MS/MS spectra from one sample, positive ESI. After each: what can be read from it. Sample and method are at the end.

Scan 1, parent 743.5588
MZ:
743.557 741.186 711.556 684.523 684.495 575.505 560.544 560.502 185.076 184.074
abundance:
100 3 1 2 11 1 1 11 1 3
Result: Tentatively the lipid SM 34:1;O3 (C39H79N2O7P, [M+Na]+). What was isolated is the M+2 isotope of that ion. Confidence 0.55. Retention time: 331 s.

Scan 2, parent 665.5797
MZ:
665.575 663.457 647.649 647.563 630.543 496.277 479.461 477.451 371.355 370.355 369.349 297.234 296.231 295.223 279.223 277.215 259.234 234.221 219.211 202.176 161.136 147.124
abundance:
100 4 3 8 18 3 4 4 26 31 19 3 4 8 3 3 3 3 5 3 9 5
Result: Ion formula probably C45H75O3+. What was isolated is the M+2 isotope of that ion. Retention time: 512 s.

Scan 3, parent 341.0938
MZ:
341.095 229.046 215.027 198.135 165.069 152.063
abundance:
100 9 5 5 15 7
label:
[precursor] - - - [C13H9+] [C12H8+•]
Result: C19H18O4P+; most likely C19H17O4P as [M+H]+. No structure assigned. Confidence 0.83. Retention time: 478 s.
Chance of each structure for C19H17O4P [M+H]+: (4-methylphenyl) diphenyl phosphate, Cc1ccc(OP(=O)(Oc2ccccc2)Oc2ccccc2)cc1 (0.43); Diphenylcresyl phosphate, Cc1ccccc1OP(=O)(Oc1ccccc1)Oc1ccccc1 (0.08); not listed (0.49)

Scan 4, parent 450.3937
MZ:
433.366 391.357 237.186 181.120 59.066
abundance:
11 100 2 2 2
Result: Precursor loses NH3 to 433.366. Formula candidates: C28H52NO3+ (64% of fragment height). Under C28H52NO3+: peaks explained: 433.366 C28H49O3+, 391.357 C26H47O2+. Retention time: 338 s.

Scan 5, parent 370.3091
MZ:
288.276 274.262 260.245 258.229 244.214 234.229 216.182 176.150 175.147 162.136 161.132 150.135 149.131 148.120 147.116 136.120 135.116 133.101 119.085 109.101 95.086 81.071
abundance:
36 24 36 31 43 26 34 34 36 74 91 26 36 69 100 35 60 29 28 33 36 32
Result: Fragments with one fitting formula: 161.132 C12H17+, 147.116 C11H15+, 135.116 C10H15+, 133.101 C10H13+, 119.085 C9H11+, 109.101 C8H13+, 95.086 C7H11+, 81.071 C6H9+. Retention time: 645 s.

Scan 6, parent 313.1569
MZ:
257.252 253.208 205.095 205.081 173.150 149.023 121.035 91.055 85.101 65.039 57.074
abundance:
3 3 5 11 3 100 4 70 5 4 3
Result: Fragments with one fitting formula: 91.055 C7H7+. Formula candidates: C18H21N2O3+ (61% of fragment height). Retention time: 456 s.

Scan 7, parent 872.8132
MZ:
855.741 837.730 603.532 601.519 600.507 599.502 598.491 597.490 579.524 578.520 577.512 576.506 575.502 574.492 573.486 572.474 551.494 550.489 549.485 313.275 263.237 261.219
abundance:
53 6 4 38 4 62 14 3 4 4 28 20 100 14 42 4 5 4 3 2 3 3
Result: Ion formula probably C56H106NO5+. Another ion of the same compound would help confirm this. Retention time: 605 s.

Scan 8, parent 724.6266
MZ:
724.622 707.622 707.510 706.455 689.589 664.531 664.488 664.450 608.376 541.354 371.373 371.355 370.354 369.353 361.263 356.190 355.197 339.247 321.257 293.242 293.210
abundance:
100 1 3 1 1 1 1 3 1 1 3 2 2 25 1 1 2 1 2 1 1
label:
[precursor] - - - - - - - - - - - - [C27H45+] - - - - [C24H33+] - [C18H29O3+]
Result: Ion formula probably C47H82NO4+. Confidence 0.56. Retention time: 530 s.

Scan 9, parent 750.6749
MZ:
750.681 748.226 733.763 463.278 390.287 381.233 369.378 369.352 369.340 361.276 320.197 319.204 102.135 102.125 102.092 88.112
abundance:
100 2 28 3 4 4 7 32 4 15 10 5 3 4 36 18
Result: Fragments with one fitting formula: 102.092 C5H12NO+, 88.112 C5H14N+. Retention time: 646 s.

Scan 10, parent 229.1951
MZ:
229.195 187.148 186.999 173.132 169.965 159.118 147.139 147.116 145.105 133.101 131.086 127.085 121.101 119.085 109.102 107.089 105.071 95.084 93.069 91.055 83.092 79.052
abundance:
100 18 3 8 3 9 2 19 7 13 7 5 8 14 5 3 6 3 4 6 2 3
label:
[precursor] [C14H19+] - [C13H17+] - - - - - [C10H13+] [C10H11+] - [C9H13+] [C9H11+] - - - - - [C7H7+] - -
Result: Ion formula probably C17H25+. This scan alone may not settle the call. Confidence 0.77. Retention time: 644 s.

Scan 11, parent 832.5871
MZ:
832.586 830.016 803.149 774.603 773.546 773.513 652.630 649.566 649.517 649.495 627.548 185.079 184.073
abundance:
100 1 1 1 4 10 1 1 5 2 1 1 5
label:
[precursor] - - - [C46H78O7P+] [C45H74O8P+] - - - - - - [C5H15NO4P+]
Result: C48H83NO8P+; most likely C48H82NO8P as [M+H]+. No structure assigned. Confidence 0.73. Retention time: 458 s.

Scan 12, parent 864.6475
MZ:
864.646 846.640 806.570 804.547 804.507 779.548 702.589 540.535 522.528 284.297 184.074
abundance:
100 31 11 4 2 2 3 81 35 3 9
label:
[precursor] - - - - - - [C34H70NO3+] - - [C9H12O4+•]
Result: Ion formula probably C46H90NO13+. This spectrum alone may not be enough to confirm it. Confidence 0.68. Retention time: 363 s.

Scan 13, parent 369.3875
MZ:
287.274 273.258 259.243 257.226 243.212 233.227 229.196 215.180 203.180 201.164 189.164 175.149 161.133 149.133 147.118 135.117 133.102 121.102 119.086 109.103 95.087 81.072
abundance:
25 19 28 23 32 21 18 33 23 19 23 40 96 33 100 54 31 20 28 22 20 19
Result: Fragments with one fitting formula: 161.133 C12H17+, 149.133 C11H17+, 147.118 C11H15+, 135.117 C10H15+, 133.102 C10H13+, 121.102 C9H13+, 119.086 C9H11+. Retention time: 629 s.

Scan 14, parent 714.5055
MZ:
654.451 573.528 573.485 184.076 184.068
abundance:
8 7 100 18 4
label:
[C36H65NO7P+] - [C37H65O4+] [C12H10NO+] -
Result: Ion formula probably C39H73NO8P+. Class: Glycerophospholipids. Confidence 0.82. Retention time: 365 s.

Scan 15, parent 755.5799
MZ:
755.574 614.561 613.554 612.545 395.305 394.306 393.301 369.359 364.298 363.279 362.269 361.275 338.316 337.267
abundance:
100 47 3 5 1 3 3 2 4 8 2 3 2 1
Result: Precursor loses C2H8NO4P to 614.561. Formula candidates: C42H79N2O9+ (94% of fragment height). Retention time: 439 s.

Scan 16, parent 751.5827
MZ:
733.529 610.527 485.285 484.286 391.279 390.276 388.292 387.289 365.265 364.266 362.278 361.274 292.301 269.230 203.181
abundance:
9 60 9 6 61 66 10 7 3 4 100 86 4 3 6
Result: Formula candidates: C43H79N2O8+ (86% of fragment height). Retention time: 408 s.

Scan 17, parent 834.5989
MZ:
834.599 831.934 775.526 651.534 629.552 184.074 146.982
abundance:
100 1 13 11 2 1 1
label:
[precursor] - [C43H77NaO8P+] - - - [C2H5NaO4P+]
Result: Ion formula probably C46H86NNaO8P+. Class: Glycerophospholipids. Confidence 0.59. Retention time: 432 s.

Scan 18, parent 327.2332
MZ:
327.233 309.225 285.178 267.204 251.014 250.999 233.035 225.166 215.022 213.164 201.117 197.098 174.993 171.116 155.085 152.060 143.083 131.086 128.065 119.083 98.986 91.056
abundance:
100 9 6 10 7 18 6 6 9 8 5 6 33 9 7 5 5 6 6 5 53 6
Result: Ion formula probably C22H31O2+. Retention time: 550 s.

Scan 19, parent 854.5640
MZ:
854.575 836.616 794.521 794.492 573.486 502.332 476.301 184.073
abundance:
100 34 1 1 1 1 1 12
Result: Ion formula probably C48H82NNaO8P+. Another ion of the same compound would help confirm this. Retention time: 348 s.

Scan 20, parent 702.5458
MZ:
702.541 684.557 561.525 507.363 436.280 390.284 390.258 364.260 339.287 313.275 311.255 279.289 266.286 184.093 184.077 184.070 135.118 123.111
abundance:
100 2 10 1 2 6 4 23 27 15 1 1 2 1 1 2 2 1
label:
[precursor] - [C37H69O3+] - [C21H43NO6P+] - - [C18H39NO4P+] - [C19H37O3+] - - [C18H36N+] - - - - -
Result: The ion is C39H77NO7P+. Class: Glycerophospholipids. Confidence 1.00. Retention time: 425 s.

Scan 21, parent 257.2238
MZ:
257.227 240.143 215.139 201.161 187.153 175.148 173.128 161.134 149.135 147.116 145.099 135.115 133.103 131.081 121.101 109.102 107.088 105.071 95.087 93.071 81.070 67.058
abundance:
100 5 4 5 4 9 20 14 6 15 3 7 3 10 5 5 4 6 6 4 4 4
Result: Precursor loses C4H8 to 201.161. Fragments with one fitting formula: 131.081 C5H11N2O2+, 121.101 C9H13+, 93.071 C7H9+, 81.070 C6H9+. Retention time: 644 s.

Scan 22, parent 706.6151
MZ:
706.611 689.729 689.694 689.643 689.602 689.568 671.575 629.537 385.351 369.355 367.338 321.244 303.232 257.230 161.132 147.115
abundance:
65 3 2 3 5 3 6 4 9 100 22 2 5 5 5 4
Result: The ion is C47H80NO3+. This scan alone may not settle the call. Retention time: 589 s.

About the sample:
Source: Homo sapiens
Sample: material: plasma
Dataset: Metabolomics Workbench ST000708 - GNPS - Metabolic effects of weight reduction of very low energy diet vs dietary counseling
